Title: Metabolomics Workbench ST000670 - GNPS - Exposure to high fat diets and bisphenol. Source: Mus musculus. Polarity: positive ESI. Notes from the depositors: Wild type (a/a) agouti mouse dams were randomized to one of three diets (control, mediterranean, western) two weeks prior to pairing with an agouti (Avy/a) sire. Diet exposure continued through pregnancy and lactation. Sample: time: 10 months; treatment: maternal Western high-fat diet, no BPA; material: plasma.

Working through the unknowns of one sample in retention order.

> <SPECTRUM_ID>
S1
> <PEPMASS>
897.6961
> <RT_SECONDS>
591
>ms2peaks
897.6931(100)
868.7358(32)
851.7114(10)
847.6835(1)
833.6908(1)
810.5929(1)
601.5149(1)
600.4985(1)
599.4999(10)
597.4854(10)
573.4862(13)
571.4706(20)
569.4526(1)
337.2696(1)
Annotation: Ion formula probably C57H94NaO6+. Likely class: Glycerolipids. A better scan would help confirm this.

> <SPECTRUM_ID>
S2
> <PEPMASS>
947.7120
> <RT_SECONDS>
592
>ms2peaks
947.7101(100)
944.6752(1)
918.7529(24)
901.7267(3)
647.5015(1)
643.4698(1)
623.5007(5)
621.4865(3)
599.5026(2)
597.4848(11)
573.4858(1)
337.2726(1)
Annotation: Composition C61H96NaO6+; not identified further. Another ion of the same compound would help confirm this.

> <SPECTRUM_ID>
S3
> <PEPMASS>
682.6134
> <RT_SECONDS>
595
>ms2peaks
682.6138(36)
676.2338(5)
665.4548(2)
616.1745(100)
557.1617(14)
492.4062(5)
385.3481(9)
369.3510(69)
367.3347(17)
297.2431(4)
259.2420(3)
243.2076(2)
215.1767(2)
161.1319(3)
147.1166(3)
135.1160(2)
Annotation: Composition C45H80NO3+; not identified further.

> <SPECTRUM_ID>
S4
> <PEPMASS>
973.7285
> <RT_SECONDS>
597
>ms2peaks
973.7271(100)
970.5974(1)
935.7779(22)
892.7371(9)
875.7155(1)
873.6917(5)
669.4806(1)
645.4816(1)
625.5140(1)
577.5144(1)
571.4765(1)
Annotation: Ion formula probably C63H98NaO6+. A better scan would help confirm this.

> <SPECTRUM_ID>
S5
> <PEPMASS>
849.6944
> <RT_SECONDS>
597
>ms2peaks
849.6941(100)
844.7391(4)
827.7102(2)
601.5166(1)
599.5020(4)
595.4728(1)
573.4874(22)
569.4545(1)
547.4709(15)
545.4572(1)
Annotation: Ion formula probably C53H94NaO6+.

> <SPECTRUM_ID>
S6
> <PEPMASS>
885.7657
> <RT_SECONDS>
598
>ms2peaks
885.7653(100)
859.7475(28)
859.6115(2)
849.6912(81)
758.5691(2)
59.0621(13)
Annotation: Composition C55H101N2O6+; not identified further. Another ion of the same compound would help confirm this.

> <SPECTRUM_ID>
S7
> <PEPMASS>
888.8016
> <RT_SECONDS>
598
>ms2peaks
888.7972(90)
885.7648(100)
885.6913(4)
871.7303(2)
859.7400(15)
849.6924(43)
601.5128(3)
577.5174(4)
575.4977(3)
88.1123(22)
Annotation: Composition C56H106NO6+; not identified further. Much of the strong signal is not assigned to this ion.

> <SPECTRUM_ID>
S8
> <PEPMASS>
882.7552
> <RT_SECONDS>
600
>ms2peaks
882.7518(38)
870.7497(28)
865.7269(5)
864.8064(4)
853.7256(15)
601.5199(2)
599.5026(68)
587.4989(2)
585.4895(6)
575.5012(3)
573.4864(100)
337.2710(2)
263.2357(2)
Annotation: Ion formula probably C56H100NO6+.
Peak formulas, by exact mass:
- 882.7518: precursor
- 865.7269: C56H97O6+ (NH3 lost)
- 853.7256: C55H97O6+ (CH3N lost)
- 599.5026: C39H67O4+
- 585.4895: C38H65O4+
- 573.4864: C37H65O4+

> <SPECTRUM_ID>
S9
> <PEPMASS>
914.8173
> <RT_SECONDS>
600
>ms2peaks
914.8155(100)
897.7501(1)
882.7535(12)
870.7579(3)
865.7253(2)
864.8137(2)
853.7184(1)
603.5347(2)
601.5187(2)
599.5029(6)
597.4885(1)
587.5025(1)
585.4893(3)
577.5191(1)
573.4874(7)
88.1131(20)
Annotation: Ion formula probably C58H108NO6+.
Peak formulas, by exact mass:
- 914.8155: precursor
- 870.7579: C55H100NO6+ (C3H8 lost)
- 603.5347: C39H71O4+
- 601.5187: C39H69O4+
- 599.5029: C39H67O4+
- 587.5025: C38H67O4+
- 585.4893: C38H65O4+
- 577.5191: C37H69O4+
- 573.4874: C37H65O4+

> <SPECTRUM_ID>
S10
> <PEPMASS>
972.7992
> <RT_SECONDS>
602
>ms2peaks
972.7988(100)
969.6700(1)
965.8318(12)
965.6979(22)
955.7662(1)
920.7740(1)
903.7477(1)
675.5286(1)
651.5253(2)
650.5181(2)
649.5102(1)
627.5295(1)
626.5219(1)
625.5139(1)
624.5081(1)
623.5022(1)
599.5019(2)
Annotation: Composition C63H106NO6+; not identified further.

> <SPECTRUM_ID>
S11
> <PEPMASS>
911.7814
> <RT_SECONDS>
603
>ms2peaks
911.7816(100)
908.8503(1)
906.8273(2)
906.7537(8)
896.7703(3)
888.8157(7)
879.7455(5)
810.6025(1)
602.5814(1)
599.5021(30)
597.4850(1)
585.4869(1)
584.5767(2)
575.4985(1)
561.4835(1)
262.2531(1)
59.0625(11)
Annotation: Ion formula probably C57H103N2O6+. Another ion of the same compound would help confirm this.

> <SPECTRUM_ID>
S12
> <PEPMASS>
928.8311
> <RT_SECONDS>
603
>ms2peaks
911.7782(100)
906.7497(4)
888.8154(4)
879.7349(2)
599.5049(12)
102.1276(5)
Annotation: Ion formula probably C59H110NO6+. Much of the strong signal is not assigned to this ion.

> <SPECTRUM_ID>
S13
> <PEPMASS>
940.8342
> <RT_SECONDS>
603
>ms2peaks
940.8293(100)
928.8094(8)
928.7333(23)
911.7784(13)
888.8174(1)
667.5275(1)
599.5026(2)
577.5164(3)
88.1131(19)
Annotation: Composition C60H110NO6+; not identified further. A better scan would help confirm this.

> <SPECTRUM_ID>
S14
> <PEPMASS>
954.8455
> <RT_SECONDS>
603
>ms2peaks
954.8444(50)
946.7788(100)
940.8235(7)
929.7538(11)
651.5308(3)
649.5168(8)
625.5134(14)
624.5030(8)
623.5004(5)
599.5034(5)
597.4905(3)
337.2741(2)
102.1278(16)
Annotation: Ion formula probably C61H112NO6+. A better scan would help confirm this. Much of the strong signal is not assigned to this ion.

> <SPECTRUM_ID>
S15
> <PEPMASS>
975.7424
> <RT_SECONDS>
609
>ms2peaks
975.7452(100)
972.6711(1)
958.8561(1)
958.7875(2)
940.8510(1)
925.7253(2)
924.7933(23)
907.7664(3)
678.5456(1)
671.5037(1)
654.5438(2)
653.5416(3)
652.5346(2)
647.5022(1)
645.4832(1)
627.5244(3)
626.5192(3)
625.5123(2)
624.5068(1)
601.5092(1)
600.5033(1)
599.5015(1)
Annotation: Ion formula probably C63H100NaO6+. Another ion of the same compound would help confirm this.
